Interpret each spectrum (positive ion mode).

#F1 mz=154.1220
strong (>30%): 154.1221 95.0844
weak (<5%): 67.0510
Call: Ion formula C9H16NO+; adduct and structure open. A better scan would help confirm this. Estimated probability 0.96. RT = 0.0 min.
Annotated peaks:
m/z 154.1221 precursor
m/z 95.0844 C7H11+ loss of C2H5NO

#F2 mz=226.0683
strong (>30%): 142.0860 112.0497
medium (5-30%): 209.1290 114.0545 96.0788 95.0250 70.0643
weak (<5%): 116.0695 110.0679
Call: Ion C8H13NNaO5+, likely [M+Na]+ of C8H13NO5; structure open. Class: Carboxylic acids and derivatives. This ion alone may not settle the call. Estimated probability 0.90. RT = 0.3 min.
Annotated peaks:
m/z 142.0860 C7H12NO2+ loss of CHNaO3
m/z 116.0695 C5H10NO2+
m/z 96.0788 C4H11NNa+
m/z 70.0643 C4H8N+

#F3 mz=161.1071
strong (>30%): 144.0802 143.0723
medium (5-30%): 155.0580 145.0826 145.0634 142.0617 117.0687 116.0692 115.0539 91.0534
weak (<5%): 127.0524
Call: [M+H]+ of C10H12N2, probably Tryptamine, NCCc1c[nH]c2ccccc12. Class: Indoles and derivatives. Estimated probability 0.83. RT = 1.1 min.
Annotated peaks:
m/z 144.0802 C10H10N+ loss of NH3
m/z 143.0723 C10H9N+•
m/z 117.0687 C9H9+ loss of CH4N2
m/z 115.0539 C9H7+ loss of CH6N2
m/z 91.0534 C7H7+ loss of C3H6N2
Chance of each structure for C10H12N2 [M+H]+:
Tryptamine, NCCc1c[nH]c2ccccc12, p=83%
none of these, p=17%

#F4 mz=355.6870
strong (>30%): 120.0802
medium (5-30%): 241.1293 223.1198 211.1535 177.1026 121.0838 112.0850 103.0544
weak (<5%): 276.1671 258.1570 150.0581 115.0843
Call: By mass alone: 120.0802 C8H10N+, 103.0544 C8H7+. Possible markers: 120.0802 (phenylalanine immonium). RT = 2.8 min

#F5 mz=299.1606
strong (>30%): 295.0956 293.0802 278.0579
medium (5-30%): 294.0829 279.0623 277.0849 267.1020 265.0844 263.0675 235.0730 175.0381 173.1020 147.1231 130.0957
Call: By mass alone: 147.1231 C5H15N4O+. RT = 2.9 min

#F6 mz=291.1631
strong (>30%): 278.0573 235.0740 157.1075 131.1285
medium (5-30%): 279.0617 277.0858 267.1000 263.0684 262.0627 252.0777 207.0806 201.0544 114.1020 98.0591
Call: By mass alone: 131.1285 C5H15N4+. RT = 3.0 min

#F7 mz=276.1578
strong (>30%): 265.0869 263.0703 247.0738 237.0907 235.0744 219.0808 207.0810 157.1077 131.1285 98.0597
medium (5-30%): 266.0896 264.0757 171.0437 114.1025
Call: By mass alone: 131.1285 C5H15N4+. RT = 3.0 min

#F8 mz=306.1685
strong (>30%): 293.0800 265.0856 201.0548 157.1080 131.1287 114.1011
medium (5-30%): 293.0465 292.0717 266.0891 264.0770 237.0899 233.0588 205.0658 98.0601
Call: By mass alone: 131.1287 C5H15N4+, 114.1011 C5H12N3+, 98.0601 C5H8NO+. RT = 3.0 min

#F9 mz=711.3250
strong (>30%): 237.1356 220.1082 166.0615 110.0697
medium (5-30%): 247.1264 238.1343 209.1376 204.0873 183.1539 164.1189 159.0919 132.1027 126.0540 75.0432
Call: By mass alone: 75.0432 C3H7O2+. RT = 3.3 min

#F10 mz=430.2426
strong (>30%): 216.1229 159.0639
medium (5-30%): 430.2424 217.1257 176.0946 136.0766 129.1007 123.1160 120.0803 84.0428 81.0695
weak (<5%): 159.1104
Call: [M+H]+ of C21H35NO8, probably COC(=O)CCC(=O)OCCN1C(C)(C)CC(OC(=O)CCC(=O)OC)CC1(C)C. Estimated probability 0.75. RT = 3.3 min.
Annotated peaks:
m/z 430.2424 precursor
m/z 216.1229 C10H18NO4+
m/z 159.0639 C7H11O4+
m/z 123.1160 C9H15+
m/z 120.0803 C8H10N+
m/z 81.0695 C6H9+
Chance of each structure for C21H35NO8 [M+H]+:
COC(=O)CCC(=O)OCCN1C(C)(C)CC(OC(=O)CCC(=O)OC)CC1(C)C, p=75%
none of these, p=25%

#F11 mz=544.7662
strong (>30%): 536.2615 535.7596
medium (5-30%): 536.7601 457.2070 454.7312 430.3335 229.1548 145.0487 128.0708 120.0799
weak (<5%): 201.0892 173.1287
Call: By mass alone: 128.0708 C6H10NO2+, 120.0799 C8H10N+. RT = 3.4 min

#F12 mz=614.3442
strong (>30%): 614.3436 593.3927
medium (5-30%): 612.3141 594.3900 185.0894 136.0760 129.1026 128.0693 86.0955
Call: By mass alone: 136.0760 C8H10NO+, 129.1026 C6H13N2O+, 86.0955 C5H12N+. Possible markers: 136.0760 (tyrosine immonium), 86.0955 (leucine or isoleucine immonium). RT = 3.4 min

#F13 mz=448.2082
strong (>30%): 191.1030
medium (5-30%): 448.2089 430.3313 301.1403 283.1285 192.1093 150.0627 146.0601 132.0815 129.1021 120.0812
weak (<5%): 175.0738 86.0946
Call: By mass alone: 120.0812 C8H10N+. Formula candidates: C22H30N3O7+ (score 0.24, explains 84%). RT = 3.4 min

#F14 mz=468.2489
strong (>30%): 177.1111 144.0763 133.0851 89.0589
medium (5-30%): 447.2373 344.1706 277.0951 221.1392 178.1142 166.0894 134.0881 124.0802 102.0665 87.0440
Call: Ion formula probably C26H34N3O5+. A better scan would help confirm this. Estimated probability 0.76. RT = 3.8 min.
Annotated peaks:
m/z 344.1706 C19H24N2O4+•
m/z 277.0951 C17H13N2O2+
m/z 144.0763 C5H10N3O2+
m/z 102.0665 C3H8N3O+
m/z 87.0440 C4H7O2+

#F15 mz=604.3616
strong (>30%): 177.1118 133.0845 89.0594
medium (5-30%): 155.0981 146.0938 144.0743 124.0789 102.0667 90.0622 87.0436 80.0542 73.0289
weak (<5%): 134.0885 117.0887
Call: By mass alone: 89.0594 C4H9O2+, 87.0436 C4H7O2+, 73.0289 C3H5O2+. Possible markers: 89.0594 (polyethylene glycol unit). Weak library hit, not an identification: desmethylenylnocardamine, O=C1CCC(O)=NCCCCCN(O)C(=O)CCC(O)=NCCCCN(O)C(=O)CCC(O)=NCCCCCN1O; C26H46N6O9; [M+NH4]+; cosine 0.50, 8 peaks. RT = 4.1 min

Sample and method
Organism or sample type: Homo sapiens
MS platform: maXis
Preparation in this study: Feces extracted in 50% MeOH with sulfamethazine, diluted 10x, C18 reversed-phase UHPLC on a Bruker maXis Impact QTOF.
Sample metadata: method: C18 RP-UHPLC, Bruker maXis Impact; material: feces; treatment: no buffer; clinical group: HIV infection with opioid and methamphetamine addiction; extract: 50% methanol
Title: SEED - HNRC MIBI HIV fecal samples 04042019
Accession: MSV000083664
